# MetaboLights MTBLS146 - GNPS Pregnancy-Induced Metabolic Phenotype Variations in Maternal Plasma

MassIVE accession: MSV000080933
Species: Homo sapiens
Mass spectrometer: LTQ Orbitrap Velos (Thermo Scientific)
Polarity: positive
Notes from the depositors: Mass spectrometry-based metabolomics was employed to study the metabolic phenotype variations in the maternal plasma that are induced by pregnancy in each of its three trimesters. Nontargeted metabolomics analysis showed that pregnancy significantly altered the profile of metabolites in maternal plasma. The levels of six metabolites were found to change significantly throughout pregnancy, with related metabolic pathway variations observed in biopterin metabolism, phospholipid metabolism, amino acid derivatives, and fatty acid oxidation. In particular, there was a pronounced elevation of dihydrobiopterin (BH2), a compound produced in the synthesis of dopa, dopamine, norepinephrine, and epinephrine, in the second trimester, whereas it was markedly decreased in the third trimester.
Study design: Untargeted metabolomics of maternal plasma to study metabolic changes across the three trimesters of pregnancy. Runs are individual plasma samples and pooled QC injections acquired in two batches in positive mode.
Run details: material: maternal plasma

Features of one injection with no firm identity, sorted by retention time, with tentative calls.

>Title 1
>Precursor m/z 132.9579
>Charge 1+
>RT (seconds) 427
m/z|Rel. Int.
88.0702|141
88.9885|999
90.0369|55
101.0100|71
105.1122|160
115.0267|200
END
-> Reads as inorganic or metal-containing ion. A better scan would help confirm this.

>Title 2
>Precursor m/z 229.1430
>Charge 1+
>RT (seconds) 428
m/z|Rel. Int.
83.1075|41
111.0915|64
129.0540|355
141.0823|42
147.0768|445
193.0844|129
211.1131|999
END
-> Tentative composition C12H21O4+. A better scan would help confirm this. Some main peaks are unassigned, so the spectrum may be mixed.

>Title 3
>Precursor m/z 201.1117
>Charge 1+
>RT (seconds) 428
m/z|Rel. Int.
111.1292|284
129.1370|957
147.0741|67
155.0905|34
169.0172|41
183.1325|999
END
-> Tentative composition C10H17O4+. A better scan would help confirm this. Some main peaks are unassigned, so the spectrum may be mixed.

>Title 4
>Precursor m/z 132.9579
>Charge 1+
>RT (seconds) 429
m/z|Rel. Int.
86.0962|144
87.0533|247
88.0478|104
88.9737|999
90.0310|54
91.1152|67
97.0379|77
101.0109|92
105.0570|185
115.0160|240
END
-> Reads as inorganic or metal-containing ion. A better scan would help confirm this.

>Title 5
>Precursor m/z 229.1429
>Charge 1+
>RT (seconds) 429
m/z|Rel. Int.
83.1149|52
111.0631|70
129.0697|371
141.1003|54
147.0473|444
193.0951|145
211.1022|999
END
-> Tentative composition C12H21O4+. A better scan would help confirm this. Some main peaks are unassigned, so the spectrum may be mixed.

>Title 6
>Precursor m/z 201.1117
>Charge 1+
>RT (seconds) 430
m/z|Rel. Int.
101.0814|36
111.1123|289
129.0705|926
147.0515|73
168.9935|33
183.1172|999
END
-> Tentative composition C10H17O4+. A better scan would help confirm this. Some main peaks are unassigned, so the spectrum may be mixed.

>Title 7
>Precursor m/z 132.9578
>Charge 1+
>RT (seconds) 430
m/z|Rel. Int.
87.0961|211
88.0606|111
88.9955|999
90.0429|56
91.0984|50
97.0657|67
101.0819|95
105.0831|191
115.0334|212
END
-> Reads as inorganic or metal-containing ion. A better scan would help confirm this.

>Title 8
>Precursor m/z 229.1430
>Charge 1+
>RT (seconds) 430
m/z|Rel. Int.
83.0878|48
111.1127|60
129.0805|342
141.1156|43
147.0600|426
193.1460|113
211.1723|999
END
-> Ion formula C12H21O4+; adduct and structure open. A better scan would help confirm this. Some main peaks are unassigned, so the spectrum may be mixed.

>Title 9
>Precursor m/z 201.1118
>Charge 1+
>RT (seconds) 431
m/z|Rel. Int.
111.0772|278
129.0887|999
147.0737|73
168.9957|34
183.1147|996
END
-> Tentative composition C10H17O4+. A better scan would help confirm this. Some main peaks are unassigned, so the spectrum may be mixed.

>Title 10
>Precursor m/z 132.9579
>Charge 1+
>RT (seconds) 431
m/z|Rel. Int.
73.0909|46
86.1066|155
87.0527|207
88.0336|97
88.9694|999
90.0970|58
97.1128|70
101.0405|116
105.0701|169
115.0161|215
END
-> Reads as inorganic or metal-containing ion. A better scan would help confirm this.

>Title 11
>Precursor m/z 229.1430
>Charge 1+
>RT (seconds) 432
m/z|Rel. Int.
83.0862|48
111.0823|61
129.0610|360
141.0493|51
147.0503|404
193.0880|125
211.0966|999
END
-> Tentative composition C12H21O4+. A better scan would help confirm this. Some main peaks are unassigned, so the spectrum may be mixed.

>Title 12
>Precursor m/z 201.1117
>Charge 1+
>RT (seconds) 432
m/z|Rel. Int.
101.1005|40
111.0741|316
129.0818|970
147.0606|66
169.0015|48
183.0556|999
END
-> Tentative composition C10H17O4+. A better scan would help confirm this. Some main peaks are unassigned, so the spectrum may be mixed.

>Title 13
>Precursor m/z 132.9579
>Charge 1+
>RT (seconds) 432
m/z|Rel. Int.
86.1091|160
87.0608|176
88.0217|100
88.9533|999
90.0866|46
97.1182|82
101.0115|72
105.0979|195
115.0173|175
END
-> Reads as inorganic or metal-containing ion. A better scan would help confirm this.

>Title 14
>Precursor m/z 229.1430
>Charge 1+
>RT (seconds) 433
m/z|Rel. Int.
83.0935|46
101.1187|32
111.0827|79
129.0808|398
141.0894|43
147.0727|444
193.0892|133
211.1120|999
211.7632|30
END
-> Tentative composition C12H21O4+. A better scan would help confirm this. Some main peaks are unassigned, so the spectrum may be mixed.

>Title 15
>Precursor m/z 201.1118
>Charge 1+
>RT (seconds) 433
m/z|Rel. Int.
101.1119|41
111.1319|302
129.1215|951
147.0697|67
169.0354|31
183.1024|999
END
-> Tentative composition C10H17O4+. A better scan would help confirm this. Some main peaks are unassigned, so the spectrum may be mixed.

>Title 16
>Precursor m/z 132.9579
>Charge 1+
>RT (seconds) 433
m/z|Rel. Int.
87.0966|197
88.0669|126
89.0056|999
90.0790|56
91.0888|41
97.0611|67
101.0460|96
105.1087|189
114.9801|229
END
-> Reads as inorganic or metal-containing ion. A better scan would help confirm this.
